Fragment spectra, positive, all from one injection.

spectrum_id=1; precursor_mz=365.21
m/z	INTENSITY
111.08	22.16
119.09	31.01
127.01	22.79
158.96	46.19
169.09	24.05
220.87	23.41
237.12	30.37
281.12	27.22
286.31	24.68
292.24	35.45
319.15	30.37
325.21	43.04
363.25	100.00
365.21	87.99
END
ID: Best ion formula, uncertain: C22H30NaO3+. Another ion of the same compound would help confirm this. Observed at 7.9 min.

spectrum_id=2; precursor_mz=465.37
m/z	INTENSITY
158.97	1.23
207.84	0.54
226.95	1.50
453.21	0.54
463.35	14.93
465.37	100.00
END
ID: Best ion formula, uncertain: C30H50NaO2+. Observed at 10.6 min.

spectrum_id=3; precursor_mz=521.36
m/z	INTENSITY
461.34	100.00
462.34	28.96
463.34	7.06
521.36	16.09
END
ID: Likely formula C32H50O4 ([M+Na]+, ion C32H50NaO4+). Observed at 11.4 min.

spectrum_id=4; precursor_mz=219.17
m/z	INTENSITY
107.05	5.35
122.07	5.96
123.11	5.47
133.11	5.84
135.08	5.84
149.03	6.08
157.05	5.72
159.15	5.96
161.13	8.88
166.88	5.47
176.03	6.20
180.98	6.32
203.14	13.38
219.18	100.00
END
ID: Best ion formula, uncertain: C15H23O+. Observed at 4.4 min.

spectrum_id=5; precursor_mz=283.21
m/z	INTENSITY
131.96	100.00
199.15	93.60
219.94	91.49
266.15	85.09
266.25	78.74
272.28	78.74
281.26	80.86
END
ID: Best ion formula, uncertain: C20H27O+. Another ion of the same compound would help confirm this. Observed at 7.3 min.

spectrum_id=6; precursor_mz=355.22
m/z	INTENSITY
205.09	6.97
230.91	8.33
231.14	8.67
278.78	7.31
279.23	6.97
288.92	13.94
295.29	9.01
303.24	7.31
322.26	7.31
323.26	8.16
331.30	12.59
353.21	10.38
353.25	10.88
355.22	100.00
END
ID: Best ion formula, uncertain: C21H32NaO3+. Another ion of the same compound would help confirm this. Observed at 6.9 min.

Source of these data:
Sample origin: Cyanobacteria
Acquired on: maXis
Preparation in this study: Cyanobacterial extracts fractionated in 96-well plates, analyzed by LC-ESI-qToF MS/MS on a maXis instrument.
Method: LC-ESI-qToF MS/MS, maXis
Study: Cyanobacteria
MassIVE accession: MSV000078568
